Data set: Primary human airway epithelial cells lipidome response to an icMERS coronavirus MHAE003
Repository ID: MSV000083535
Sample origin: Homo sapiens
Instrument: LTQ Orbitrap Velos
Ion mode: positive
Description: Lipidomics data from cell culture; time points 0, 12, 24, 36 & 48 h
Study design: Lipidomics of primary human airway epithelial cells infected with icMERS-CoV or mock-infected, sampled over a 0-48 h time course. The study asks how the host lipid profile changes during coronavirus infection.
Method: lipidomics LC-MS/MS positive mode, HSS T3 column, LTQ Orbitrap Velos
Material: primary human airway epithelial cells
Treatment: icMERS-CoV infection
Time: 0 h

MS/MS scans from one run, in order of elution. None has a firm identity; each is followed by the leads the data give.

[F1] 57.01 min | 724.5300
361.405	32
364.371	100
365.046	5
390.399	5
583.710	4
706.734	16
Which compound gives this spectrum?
Ion formula probably C41H75NO7P+. This scan alone may not settle the call. (p = 0.78)

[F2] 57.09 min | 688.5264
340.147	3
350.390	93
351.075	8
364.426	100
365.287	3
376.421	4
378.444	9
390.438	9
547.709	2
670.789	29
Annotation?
Composition C38H75NO7P+; not identified further. This scan alone may not settle the call. Some main peaks are unassigned, so the spectrum may be mixed.

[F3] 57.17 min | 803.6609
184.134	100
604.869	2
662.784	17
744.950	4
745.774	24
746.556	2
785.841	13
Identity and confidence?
Probably SM 40:1;O3, C45H91N2O7P, as [M+H]+. This scan alone may not settle the call. (p = 0.75).
Assigned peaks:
m/z 184.134 C10H18NO2+

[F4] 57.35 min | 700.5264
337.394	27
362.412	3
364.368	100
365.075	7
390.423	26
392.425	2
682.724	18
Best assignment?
Ion formula probably C39H75NO7P+. (p = 0.60)

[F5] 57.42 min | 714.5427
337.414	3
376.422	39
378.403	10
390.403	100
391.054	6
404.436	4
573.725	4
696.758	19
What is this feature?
Composition C40H77NO7P+; not identified further. This scan alone may not settle the call. Some main peaks are unassigned, so the spectrum may be mixed.

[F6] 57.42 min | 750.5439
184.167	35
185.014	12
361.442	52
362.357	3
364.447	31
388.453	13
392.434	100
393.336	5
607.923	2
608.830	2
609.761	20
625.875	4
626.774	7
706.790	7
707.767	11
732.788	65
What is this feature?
Ion formula probably C43H77NO7P+. This scan alone may not settle the call. Some main peaks are unassigned, so the spectrum may be mixed.

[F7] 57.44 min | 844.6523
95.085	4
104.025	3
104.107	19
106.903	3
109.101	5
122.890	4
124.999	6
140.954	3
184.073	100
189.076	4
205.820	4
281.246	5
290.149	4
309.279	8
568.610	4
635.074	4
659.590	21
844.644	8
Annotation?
Fragments with one fitting formula: 109.101 C8H13+, 104.107 C5H14NO+. Formula: undetermined. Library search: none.

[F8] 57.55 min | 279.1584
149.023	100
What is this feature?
[M+H]+ of C16H22O4; a weak lead is Dibutyl phthalate, CCCCOC(=O)c1ccccc1C(=O)OCCCC or something close to it. Likely class: Benzene and substituted derivatives. (p = 0.52).
Assigned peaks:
m/z 149.023 C8H5O3+
Chance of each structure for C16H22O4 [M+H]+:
Dibutyl phthalate, CCCCOC(=O)c1ccccc1C(=O)OCCCC (0.52)
Octyl hydrogen phthalate, CCCCCCCCOC(=O)c1ccccc1C(=O)O (0.06)
Diisobutyl phthalate, CC(C)COC(=O)c1ccccc1C(=O)OCC(C)C (0.04)
other (0.38)

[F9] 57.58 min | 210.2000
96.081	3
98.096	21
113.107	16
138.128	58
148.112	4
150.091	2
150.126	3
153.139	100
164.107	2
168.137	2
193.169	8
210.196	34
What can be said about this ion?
Formula: undetermined. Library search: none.

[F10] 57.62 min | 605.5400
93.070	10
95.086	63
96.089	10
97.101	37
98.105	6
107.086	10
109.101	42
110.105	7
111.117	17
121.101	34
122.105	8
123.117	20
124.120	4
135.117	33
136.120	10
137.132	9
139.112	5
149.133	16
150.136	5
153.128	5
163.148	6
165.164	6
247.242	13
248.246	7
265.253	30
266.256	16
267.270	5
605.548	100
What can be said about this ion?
Fragments with one fitting formula: 165.164 C12H21+, 163.148 C12H19+, 153.128 C10H17O+, 149.133 C11H17+, 139.112 C9H15O+, 137.132 C10H17+, 135.117 C10H15+, 123.117 C9H15+, 121.101 C9H13+, 111.117 C8H15+, 109.101 C8H13+, 107.086 C8H11+, 97.101 C7H13+, 95.086 C7H11+, 93.070 C7H9+. Tentative formulas, best first: C41H69N2O+ (score 0.43, explains 78%). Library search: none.

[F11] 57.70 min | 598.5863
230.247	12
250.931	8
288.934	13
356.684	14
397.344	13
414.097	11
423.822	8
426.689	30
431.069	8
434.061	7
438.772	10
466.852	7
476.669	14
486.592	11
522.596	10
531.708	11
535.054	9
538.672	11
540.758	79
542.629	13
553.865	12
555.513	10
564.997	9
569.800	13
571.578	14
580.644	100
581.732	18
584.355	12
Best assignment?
Likely inorganic or metal-containing ion. (p = 0.65)

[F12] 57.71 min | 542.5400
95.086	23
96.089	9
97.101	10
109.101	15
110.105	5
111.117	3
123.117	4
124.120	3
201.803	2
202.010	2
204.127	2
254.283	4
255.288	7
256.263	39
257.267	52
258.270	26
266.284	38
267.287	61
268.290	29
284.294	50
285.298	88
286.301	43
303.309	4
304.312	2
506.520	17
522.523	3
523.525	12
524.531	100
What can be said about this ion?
Mass differences fit H2O to 524.531, 2 H2O to 506.520. Fragments with one fitting formula: 109.101 C8H13+, 97.101 C7H13+, 95.086 C7H11+. Formula: undetermined. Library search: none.

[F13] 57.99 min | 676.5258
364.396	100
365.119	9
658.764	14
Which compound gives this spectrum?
Composition C37H75NO7P+; not identified further. This scan alone may not settle the call.

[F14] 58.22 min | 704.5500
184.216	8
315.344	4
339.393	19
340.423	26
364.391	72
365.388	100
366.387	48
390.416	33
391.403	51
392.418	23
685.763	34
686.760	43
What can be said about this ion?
Ion formula probably C39H77NO7P+. What was isolated is the M+2 isotope of that ion.

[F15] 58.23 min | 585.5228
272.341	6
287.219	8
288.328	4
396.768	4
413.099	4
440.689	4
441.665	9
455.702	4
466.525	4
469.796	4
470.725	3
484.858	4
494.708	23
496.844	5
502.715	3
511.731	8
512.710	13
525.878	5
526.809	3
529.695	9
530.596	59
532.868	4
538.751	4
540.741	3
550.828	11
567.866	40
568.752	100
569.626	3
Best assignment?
Likely inorganic or metal-containing ion. (p = 0.65)

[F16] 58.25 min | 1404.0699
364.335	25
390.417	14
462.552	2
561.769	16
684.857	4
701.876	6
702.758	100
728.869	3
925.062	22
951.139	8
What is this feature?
Ion formula probably C78H153N2O14P2+. Another ion of the same compound would help confirm this. Some main peaks are unassigned, so the spectrum may be mixed.

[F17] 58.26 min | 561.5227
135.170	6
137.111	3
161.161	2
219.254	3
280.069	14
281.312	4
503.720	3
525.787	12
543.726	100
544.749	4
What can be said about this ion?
Likely inorganic or metal-containing ion. (p = 0.65)

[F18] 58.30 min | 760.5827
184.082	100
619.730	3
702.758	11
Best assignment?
Composition C42H83NO8P+; not identified further.

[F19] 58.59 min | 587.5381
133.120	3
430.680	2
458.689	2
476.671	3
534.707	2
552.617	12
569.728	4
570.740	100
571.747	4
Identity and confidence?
Likely inorganic or metal-containing ion. (p = 0.65)
